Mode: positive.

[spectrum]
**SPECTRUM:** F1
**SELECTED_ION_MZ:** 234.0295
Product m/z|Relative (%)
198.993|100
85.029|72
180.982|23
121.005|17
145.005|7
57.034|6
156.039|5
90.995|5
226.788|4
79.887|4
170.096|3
Reads as metal adduct ion. It comes off at 12.0 min.

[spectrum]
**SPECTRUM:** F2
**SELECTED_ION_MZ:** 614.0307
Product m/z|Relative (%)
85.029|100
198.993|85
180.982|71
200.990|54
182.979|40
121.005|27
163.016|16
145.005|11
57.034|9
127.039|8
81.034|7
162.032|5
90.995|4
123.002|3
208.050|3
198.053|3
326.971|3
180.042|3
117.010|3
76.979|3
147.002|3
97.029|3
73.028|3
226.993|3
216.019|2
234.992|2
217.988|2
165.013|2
Low-mass fragments fit 127.039 C6H7O3+, 85.029 C4H5O2+, 81.034 C5H5O+, 57.034 C3H5O+. Formula: undetermined. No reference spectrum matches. It comes off at 12.0 min.

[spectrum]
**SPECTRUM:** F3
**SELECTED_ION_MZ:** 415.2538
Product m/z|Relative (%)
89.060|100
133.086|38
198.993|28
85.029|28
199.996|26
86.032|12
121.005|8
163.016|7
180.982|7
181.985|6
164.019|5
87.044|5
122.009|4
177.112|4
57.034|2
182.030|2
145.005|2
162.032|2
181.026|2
Likely Nonaethylene glycol, OCCOCCOCCOCCOCCOCCOCCOCCOCCO (C18H38O10, [M+H]+). It comes off at 12.0 min.
Possible structures for C18H38O10 [M+H]+ (probability): Nonaethylene glycol, OCCOCCOCCOCCOCCOCCOCCOCCOCCO: 0.82 | COCOCOCCCOCOCCCOCOCCCOCCOCCO: 0.03 | OCCOCCOCCOCC(COCCO)COCCOCCOCCO: 0.03 | something else: 0.12
Fragment ions: 85.029: C4H5O2+ | 87.044: C4H7O2+ | 89.060: C4H9O2+ | 133.086: C6H13O3+

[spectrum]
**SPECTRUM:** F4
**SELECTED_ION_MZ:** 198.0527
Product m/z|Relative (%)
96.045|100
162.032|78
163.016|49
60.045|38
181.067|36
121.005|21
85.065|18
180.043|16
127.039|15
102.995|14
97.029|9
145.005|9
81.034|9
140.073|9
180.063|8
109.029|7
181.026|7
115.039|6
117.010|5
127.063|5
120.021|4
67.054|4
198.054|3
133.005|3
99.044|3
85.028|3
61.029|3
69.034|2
Reads as metal adduct ion. It comes off at 12.0 min.

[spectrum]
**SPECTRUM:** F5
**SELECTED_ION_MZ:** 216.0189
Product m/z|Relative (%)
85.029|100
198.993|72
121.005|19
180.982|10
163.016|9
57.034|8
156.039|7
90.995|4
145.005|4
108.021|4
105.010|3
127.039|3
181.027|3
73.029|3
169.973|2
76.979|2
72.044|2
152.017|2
Reads as metal adduct ion. It comes off at 12.0 min.

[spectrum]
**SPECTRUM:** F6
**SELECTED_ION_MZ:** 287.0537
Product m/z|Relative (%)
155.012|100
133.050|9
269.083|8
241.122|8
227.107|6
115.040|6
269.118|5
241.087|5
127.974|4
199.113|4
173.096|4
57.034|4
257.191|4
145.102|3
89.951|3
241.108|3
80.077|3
C10H12ClN4O4+; most likely C10H11ClN4O4 as [M+H]+. No structure assigned. It comes off at 12.2 min.
Fragment ions: 115.040: C5H7O3+ | 133.050: C5H9O4+ | 155.012: C5H4ClN4+

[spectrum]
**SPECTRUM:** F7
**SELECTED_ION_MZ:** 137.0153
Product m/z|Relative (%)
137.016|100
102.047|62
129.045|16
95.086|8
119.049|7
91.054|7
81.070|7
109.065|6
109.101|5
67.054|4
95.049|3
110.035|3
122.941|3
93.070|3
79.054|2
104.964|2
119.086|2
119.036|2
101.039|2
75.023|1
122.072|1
Formula: undetermined. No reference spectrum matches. It comes off at 12.3 min.

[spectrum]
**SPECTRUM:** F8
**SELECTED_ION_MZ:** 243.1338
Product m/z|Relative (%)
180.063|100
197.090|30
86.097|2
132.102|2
Ion formula probably C11H19N2O4+. This spectrum alone may not be enough to confirm it. Some main peaks are unassigned, so the spectrum may be mixed. It comes off at 12.3 min.

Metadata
MS platform: Q Exactive HF
Preparation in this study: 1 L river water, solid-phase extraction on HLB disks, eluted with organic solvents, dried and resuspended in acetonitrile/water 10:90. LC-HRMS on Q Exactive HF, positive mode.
Sample metadata: extract: solid-phase extraction (HLB disk), acetonitrile/water 10:90; method: LC-HRMS Q Exactive HF, positive mode; setting: river, Luxembourg monitoring; material: river surface water
Title: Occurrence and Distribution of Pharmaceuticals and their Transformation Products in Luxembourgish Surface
